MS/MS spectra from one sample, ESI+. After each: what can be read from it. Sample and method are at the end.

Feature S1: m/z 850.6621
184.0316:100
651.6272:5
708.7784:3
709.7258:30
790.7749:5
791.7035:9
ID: Best ion formula, uncertain: C50H93NO7P+. A better scan would help confirm this. RT = 61.7 min

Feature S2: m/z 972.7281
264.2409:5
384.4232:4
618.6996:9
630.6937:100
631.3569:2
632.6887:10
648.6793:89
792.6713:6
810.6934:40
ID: The ion is C54H102NO13+. A better scan would help confirm this. RT = 61.7 min

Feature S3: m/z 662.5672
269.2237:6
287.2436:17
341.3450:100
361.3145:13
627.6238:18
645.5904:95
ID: Best ion formula, uncertain: C41H76NO5+. A better scan would help confirm this. Much of the strong signal is not assigned to this ion. RT = 61.8 min

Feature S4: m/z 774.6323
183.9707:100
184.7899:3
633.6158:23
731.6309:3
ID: Best ion formula, uncertain: C44H89NO7P+. Much of the strong signal is not assigned to this ion. RT = 62.6 min

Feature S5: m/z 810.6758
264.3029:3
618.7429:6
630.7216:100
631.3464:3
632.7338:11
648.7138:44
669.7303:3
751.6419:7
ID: The ion is C48H92NO8+. A better scan would help confirm this. Much of the strong signal is not assigned to this ion. RT = 62.7 min

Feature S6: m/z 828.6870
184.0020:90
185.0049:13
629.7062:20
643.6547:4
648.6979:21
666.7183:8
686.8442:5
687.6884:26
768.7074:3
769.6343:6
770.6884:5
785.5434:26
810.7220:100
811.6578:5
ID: Best ion formula, uncertain: C48H94NO9+. A better scan would help confirm this. RT = 62.7 min

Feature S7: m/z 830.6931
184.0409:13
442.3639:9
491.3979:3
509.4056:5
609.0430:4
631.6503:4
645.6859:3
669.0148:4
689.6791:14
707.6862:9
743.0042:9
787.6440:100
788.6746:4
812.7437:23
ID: Best ion formula, uncertain: C48H97NO7P+. (p = 0.55). RT = 62.8 min.
Annotated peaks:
689.6791 C46H89O3+
707.6862 C46H91O4+

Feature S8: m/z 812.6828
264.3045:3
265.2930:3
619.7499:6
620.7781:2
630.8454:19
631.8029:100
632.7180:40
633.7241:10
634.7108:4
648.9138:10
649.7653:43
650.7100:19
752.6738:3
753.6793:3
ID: Best ion formula, uncertain: C48H95NO6P+. This ion alone may not settle the call. Much of the strong signal is not assigned to this ion. RT = 62.8 min

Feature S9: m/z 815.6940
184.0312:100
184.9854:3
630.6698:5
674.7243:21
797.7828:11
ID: Best ion formula, uncertain: C47H96N2O6P+. A better scan would help confirm this. (p = 0.85). RT = 63.0 min

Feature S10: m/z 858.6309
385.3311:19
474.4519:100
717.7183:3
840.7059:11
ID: A weak lead: PE 46:6, C51H90NO8P, [M+H-H2O]+. (p = 0.51). RT = 63.1 min.
Annotated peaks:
385.3311 C23H45O4+
474.4519 C28H60NO4+

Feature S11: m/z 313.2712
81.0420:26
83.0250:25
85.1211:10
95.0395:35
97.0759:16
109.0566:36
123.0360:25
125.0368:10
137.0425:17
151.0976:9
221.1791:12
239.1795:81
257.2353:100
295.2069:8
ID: Best ion formula, uncertain: C19H37O3+. A better scan would help confirm this. Much of the strong signal is not assigned to this ion. RT = 63.3 min

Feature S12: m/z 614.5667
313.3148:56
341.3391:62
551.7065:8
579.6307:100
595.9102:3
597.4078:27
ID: Best ion formula, uncertain: C37H76NO5+. A better scan would help confirm this. Much of the strong signal is not assigned to this ion. RT = 63.3 min

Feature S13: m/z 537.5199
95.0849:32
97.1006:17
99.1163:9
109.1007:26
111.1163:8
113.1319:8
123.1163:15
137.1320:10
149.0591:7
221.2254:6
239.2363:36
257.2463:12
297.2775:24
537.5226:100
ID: Candidate ion formulas, none certain: C35H69O3+ (94% of fragment height). If right, neutral C35H68O3, [M+H]+. Under C35H69O3+: fragment formulas: 297.2775 C19H37O2+, 257.2463 C16H33O2+, 239.2363 C16H31O+, 221.2254 C16H29+, 137.1320 C10H17+, 123.1163 C9H15+, 113.1319 C8H17+, 111.1163 C8H15+, 109.1007 C8H13+, 99.1163 C7H15+, 97.1006 C7H13+, 95.0849 C7H11+. RT = 63.3 min

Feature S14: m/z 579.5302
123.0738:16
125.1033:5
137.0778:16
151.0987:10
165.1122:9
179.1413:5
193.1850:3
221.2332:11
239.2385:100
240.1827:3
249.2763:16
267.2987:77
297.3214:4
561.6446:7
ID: The ion is C37H71O4+. A better scan would help confirm this. RT = 63.4 min

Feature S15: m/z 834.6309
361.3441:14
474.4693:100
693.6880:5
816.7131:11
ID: The ion is C49H89NO7P+. A better scan would help confirm this. RT = 63.4 min

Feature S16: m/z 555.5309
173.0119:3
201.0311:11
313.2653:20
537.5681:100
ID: Best ion formula, uncertain: C35H71O4+. A better scan would help confirm this. Much of the strong signal is not assigned to this ion. RT = 63.4 min

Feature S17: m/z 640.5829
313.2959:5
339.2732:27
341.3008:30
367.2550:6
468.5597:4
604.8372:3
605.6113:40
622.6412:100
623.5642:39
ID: Best ion formula, uncertain: C39H78NO5+. Much of the strong signal is not assigned to this ion. RT = 63.5 min

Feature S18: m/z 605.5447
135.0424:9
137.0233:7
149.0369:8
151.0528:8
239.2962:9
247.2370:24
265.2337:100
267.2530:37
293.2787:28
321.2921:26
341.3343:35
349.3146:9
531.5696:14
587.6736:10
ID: The ion is C39H73O4+. A better scan would help confirm this. RT = 63.6 min

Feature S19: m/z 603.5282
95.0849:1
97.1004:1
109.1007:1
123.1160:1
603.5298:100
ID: C37H72NaO4+; most likely C37H72O4 as [M+Na]+. No structure assigned. Likely class: Glycerolipids. (p = 0.74). RT = 63.7 min.
Annotated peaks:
95.0849 C7H11+
97.1004 C7H13+
109.1007 C8H13+
123.1160 C9H15+
603.5298 precursor

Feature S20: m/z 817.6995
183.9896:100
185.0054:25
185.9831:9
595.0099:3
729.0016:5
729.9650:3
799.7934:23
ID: Best ion formula, uncertain: C47H96N2O6P+. What was isolated is the M+2 isotope of that ion. RT = 63.8 min

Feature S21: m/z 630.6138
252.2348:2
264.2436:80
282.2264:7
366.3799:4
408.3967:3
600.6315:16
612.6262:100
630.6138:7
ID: Best ion formula, uncertain: C42H80NO2+. This ion alone may not settle the call. Much of the strong signal is not assigned to this ion. RT = 63.9 min

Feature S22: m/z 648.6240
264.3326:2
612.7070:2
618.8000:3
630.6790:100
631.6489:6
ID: The ion is C42H82NO3+. A better scan would help confirm this. Much of the strong signal is not assigned to this ion. RT = 63.9 min

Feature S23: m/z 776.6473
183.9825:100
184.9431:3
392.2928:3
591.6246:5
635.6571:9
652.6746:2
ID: The ion is C44H91NO7P+. A better scan would help confirm this. Much of the strong signal is not assigned to this ion. RT = 64.0 min

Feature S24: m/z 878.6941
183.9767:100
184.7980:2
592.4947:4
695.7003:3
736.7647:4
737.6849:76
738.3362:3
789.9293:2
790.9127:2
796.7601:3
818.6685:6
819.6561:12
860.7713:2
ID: Best ion formula, uncertain: C52H97NO7P+. (p = 0.51). RT = 64.2 min

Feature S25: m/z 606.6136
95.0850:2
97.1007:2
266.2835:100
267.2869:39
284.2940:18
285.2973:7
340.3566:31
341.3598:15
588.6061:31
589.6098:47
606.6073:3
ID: C40H80NO2+; most likely C40H79NO2 as [M+H]+. No structure assigned. (p = 0.89). RT = 64.2 min.
Candidates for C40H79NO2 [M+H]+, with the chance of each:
30% N-[(E,2S,3R)-3-hydroxyoctadec-4-en-2-yl]docosanamide, CCCCCCCCCCCCCC=CC(O)C(C)NC(=O)CCCCCCCCCCCCCCCCCCCCC
70% not listed
Annotated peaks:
266.2835 C18H36N+
284.2940 C18H38NO+
340.3566 C22H46NO+
588.6061 C40H78NO+ (H2O lost)

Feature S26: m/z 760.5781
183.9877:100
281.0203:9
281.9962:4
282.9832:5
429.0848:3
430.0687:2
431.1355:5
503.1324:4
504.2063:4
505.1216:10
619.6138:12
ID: Best ion formula, uncertain: C42H83NO8P+. RT = 64.3 min

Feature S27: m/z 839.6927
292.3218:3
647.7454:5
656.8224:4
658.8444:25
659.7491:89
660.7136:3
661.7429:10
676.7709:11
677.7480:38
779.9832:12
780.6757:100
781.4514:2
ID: The ion is C47H97N2NaO6P+. A better scan would help confirm this. RT = 64.5 min

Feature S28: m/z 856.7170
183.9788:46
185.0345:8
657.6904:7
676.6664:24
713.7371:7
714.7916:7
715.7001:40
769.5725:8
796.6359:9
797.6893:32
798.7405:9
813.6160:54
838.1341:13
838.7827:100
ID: Best ion formula, uncertain: C50H98NO9+. A better scan would help confirm this. Much of the strong signal is not assigned to this ion. RT = 64.5 min

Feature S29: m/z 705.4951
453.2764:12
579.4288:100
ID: Best ion formula, uncertain: C45H70O4P+. A better scan would help confirm this. (p = 0.71). RT = 65.0 min.
Candidates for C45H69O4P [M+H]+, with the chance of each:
5% tris(4-nonylphenyl) phosphate, CCCCCCCCCc1ccc(OP(=O)(Oc2ccc(CCCCCCCCC)cc2)Oc2ccc(CCCCCCCCC)cc2)cc1
5% tris(2-nonylphenyl) phosphate, CCCCCCCCCc1ccccc1OP(=O)(Oc1ccccc1CCCCCCCCC)Oc1ccccc1CCCCCCCCC
90% not listed

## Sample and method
Species: Homo sapiens
Instrument: LTQ Orbitrap Velos
Preparation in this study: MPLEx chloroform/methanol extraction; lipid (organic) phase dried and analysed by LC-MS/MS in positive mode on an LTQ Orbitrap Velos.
Material: Calu-3 2B4 cells
Treatment: MERS-CoV expressing RFP infection
Method: lipidomics, positive mode
Time: 0 hours
Dataset: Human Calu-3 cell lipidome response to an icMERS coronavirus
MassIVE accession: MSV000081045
